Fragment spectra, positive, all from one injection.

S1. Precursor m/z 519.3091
95.086[12] [C7H11+];
107.086[10] [C8H11+];
126.022[26] [C2H8NO3S+];
129.066[35] [C5H9N2O2+];
130.050[28] [C5H8NO3+];
147.076[36] [C5H11N2O3+];
147.116[10] [C11H15+];
159.116[10] [C12H15+];
161.132[11] [C12H17+];
175.148[14] [C13H19+];
201.164[20] [C15H21+];
206.118[9] [C12H16NO2+];
255.210[10] [C19H27+];
262.074[13] [C10H16NO5S+];
281.226[9] [C21H29+];
295.242[28] [C22H31+];
305.226[10];
323.236[73];
337.250[18];
354.218[10];
448.251[100] [C25H38NO4S+ loss of H9NO3];
466.261[61]
Assignment: [M+NH4]+ of C25H43NO7S; a weak lead is CC(CC(=O)NCCS(=O)(=O)O)C1CCC2C3C(O)CC4CC(O)CCC4(C)C3CC(O)C12C or something close to it. Class: Steroids and steroid derivatives. Elutes at 11.5 min.

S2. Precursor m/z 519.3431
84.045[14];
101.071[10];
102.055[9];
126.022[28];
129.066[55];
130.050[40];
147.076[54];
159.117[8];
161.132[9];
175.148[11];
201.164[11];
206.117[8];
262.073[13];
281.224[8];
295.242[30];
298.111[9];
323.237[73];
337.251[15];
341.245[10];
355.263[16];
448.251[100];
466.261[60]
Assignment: By mass alone: 161.132 C12H17+, 159.117 C12H15+, 147.076 C5H11N2O3+, 130.050 C5H8NO3+, 129.066 C5H9N2O2+, 102.055 C4H8NO2+, 101.071 C4H9N2O+, 84.045 C4H6NO+. Elutes at 11.5 min.

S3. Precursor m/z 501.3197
95.086[20] [C7H11+];
107.086[19] [C8H11+];
119.086[21] [C9H11+];
121.101[17] [C9H13+];
126.022[38];
133.101[17] [C10H13+];
145.101[14] [C11H13+];
159.117[20] [C12H15+];
161.132[15] [C12H17+];
173.132[25] [C13H17+];
175.148[26] [C13H19+];
185.132[18] [C14H17+];
187.148[18] [C14H19+];
199.148[21] [C15H19+];
245.153[16] [C16H21O2+];
281.226[21] [C21H29+];
323.237[46] [C23H31O+];
341.247[13] [C23H33O2+];
437.304[13] [C29H41O3+ loss of CH2O2 + H2O];
448.251[100];
466.262[31];
483.314[18]
Assignment: The ion is C30H45O6+. Elutes at 11.5 min.

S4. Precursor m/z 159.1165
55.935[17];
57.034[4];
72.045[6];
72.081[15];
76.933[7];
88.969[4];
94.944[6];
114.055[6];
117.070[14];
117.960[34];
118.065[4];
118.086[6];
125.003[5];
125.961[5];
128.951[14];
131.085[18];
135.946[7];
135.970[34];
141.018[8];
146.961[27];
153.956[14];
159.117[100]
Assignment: The ion is C12H15+. Possibly formed in the source. Some main peaks are unassigned, so the spectrum may be mixed. Elutes at 11.5 min.

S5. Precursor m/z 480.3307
81.070[5] [C6H9+];
85.065[4] [C5H9O+];
90.055[100] [C3H8NO2+];
95.086[5] [C7H11+];
106.050[4] [C3H8NO3+];
126.022[16];
147.117[5] [C11H15+];
159.117[6] [C12H15+];
161.132[8] [C12H17+];
175.148[5] [C13H19+];
199.148[6] [C15H19+];
201.163[5] [C15H21+];
213.163[4] [C16H21+];
309.257[6];
319.241[16];
337.252[28] [C24H33O+];
355.263[11] [C24H35O2+];
426.299[6] [C27H40NO3+ loss of 3 H2O];
444.310[4] [C27H42NO4+ loss of 2 H2O]
Assignment: [M+H]+ of C27H45NO6; probably Ala-CA, CC(NC(=O)CCC(C)C1CCC2C3C(O)CC4CC(O)CCC4(C)C3CC(O)C12C)C(=O)O or a near isomer. Class: Steroids and steroid derivatives. Elutes at 11.5 min.
Structure candidates for C27H45NO6 [M+H]+, most likely first: Ala-CA, CC(NC(=O)CCC(C)C1CCC2C3C(O)CC4CC(O)CCC4(C)C3CC(O)C12C)C(=O)O 0.17; CC(CCC(=O)NCCC(=O)O)C1CCC2C3C(O)CC4CC(O)CCC4(C)C3CC(O)C12C 0.03; something else 0.80

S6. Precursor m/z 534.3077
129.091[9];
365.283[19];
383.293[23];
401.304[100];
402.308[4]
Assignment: Ion C26H48NO8S+, likely [M+NH4]+ of C26H44O8S; structure open. Some main peaks are unassigned, so the spectrum may be mixed. Elutes at 11.5 min.

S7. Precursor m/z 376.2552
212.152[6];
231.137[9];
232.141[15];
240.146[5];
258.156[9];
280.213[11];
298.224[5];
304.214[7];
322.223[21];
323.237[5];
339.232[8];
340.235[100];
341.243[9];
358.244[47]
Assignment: Mass differences fit H2O to 358.244, 2 H2O to 340.235, 3 H2O to 322.223. Elutes at 11.4 min.

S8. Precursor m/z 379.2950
67.055[4] [C5H7+];
70.066[5] [C4H8N+];
72.081[60] [C4H10N+];
81.070[6] [C6H9+];
89.108[3] [C4H13N2+];
95.086[9] [C7H11+];
109.101[7] [C8H13+];
113.060[4] [C6H9O2+];
152.107[4] [C9H14NO+];
194.117[4] [C11H16NO2+];
203.179[3] [C15H23+];
221.189[4] [C15H25O+];
227.179[4];
245.190[9] [C17H25O+];
255.174[6];
263.200[6] [C17H27O2+];
273.184[4];
290.211[3] [C18H28NO2+ loss of C4H11NO];
344.258[24] [C22H34NO2+ loss of H2O + NH3];
361.284[28] [C22H37N2O2+ loss of H2O];
362.268[36] [C22H36NO3+ loss of NH3];
379.295[100] [C22H39N2O3+ precursor]
Assignment: Ion C22H39N2O3+, likely [M+H]+ of C22H38N2O3; structure open. Elutes at 11.4 min.

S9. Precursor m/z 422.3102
67.055[28] [C5H7+];
71.086[26] [C5H11+];
81.070[49] [C6H9+];
93.070[24] [C7H9+];
95.086[28] [C7H11+];
97.101[28] [C7H13+];
99.081[60] [C6H11O+];
109.101[31] [C8H13+];
123.117[22] [C9H15+];
125.096[58] [C8H13O+];
135.117[25] [C10H15+];
149.132[43] [C11H17+];
151.112[26] [C10H15O+];
159.117[36] [C12H15+];
161.132[32] [C12H17+];
173.117[100] [C9H17O3+];
177.127[35] [C12H17O+];
179.143[31] [C12H19O+];
189.112[67] [C9H17O4+];
195.138[53] [C12H19O2+];
269.173[26];
277.216[93] [C18H29O2+]
Assignment: Probably MG 18:1;O3, C21H40O7, as [M+NH4]+. Elutes at 11.4 min.

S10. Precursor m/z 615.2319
145.028[15] [C9H5O2+];
177.054[100] [C10H9O3+];
201.054[4] [C12H9O3+];
298.107[5] [C17H16NO4+];
422.159[11] [C24H24NO6+];
439.186[26] [C24H27N2O6+]
Assignment: Ion formula probably C34H35N2O9+. Elutes at 11.4 min.

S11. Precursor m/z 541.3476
70.066[29] [C4H8N+];
137.059[24] [C8H9O2+];
150.091[13] [C9H12NO+];
151.075[12] [C9H11O2+];
162.091[9] [C10H12NO+];
245.189[5];
273.184[10] [C18H25O2+];
342.242[5];
344.256[12];
355.261[11];
373.280[11];
379.242[11];
439.295[80] [C27H39N2O3+];
451.294[32] [C25H41NO6+•];
457.306[100] [C27H41N2O4+ loss of CH8O4];
458.307[4];
469.305[28] [C28H41N2O4+ loss of H8O4];
479.300[18] [C27H43O7+ loss of CH6N2O];
487.318[37] [C28H43N2O5+ loss of 3 H2O];
505.327[10] [C28H45N2O6+ loss of 2 H2O];
523.278[10];
523.343[5]
Assignment: Ion formula probably C28H49N2O8+. Elutes at 11.5 min.

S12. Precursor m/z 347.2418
81.070[13] [C6H9+];
95.086[13] [C7H11+];
107.086[7] [C8H11+];
109.101[11] [C8H13+];
121.101[11] [C9H13+];
133.101[11] [C10H13+];
135.117[7] [C10H15+];
145.101[6] [C11H13+];
147.117[8] [C11H15+];
149.096[7] [C10H13O+];
153.091[10] [C9H13O2+];
159.117[7] [C12H15+];
167.106[10] [C10H15O2+];
173.117[10] [C9H17O3+];
173.132[6] [C13H17+];
229.195[7] [C17H25+];
239.179[7];
247.205[9] [C17H27O+];
257.189[12] [C18H25O+ loss of H10O5];
265.216[13] [C17H29O2+ loss of CH6O4];
275.200[64] [C18H27O2+ loss of H8O4];
293.211[100] [C18H29O3+ loss of 3 H2O]
Assignment: Ion C18H35O6+, likely [M+H]+ of C18H34O6; structure open. Class: Fatty Acyls. Elutes at 11.4 min.
Structure candidates for C18H34O6 [M+H]+, most likely first: Phloionic acid, O=C(O)CCCCCCCC(O)C(O)CCCCCCCC(=O)O 0.30; something else 0.70

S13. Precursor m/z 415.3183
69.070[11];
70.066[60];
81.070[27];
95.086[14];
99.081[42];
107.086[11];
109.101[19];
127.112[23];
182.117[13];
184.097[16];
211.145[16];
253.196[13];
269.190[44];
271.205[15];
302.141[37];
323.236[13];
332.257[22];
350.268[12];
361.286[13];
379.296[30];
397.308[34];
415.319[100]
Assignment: Mass differences fit H2O to 397.308. By mass alone: 127.112 C8H15O+, 109.101 C8H13+, 107.086 C8H11+, 99.081 C6H11O+, 95.086 C7H11+, 81.070 C6H9+, 69.070 C5H9+. Elutes at 11.5 min.

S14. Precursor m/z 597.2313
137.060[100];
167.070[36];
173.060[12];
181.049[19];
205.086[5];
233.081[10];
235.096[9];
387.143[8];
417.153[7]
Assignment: Tentative formulas, best first: C32H37O11+ 0.88. If right, neutral C32H36O11, [M+H]+. Assuming C32H37O11+: main product ions: 417.153 C22H25O8+, 387.143 C21H23O7+, 235.096 C13H15O4+, 233.081 C13H13O4+, 205.086 C12H13O3+, 181.049 C9H9O4+, 173.060 C11H9O2+, 167.070 C9H11O3+, 137.060 C8H9O2+. Elutes at 11.4 min.

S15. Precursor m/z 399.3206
58.066[23] [C3H8N+];
67.055[5] [C5H7+];
70.066[100] [C4H8N+];
81.070[12] [C6H9+];
87.092[8] [C4H11N2+];
88.076[9] [C4H10NO+];
95.086[12] [C7H11+];
109.101[8] [C8H13+];
121.101[6] [C9H13+];
123.117[5] [C9H15+];
135.117[5] [C10H15+];
137.132[5] [C10H17+];
151.148[5] [C11H19+];
154.086[7] [C8H12NO2+];
168.102[4] [C9H14NO2+];
231.210[13];
259.205[6];
316.263[24] [C21H34NO+ loss of CH9NO3];
334.273[25] [C21H36NO2+ loss of CH7NO2];
363.300[49] [C22H39N2O2+ loss of 2 H2O];
364.282[11];
381.310[9] [C22H41N2O3+ loss of H2O]
Assignment: Ion C22H43N2O4+, likely [M+H]+ of C22H42N2O4; structure open. Elutes at 11.5 min.

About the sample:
Source: Mus musculus
Sample metadata: treatment: high-fat diet
Dataset: The effect of Hyperoside in High-fat Fed mus on Metabolism
MassIVE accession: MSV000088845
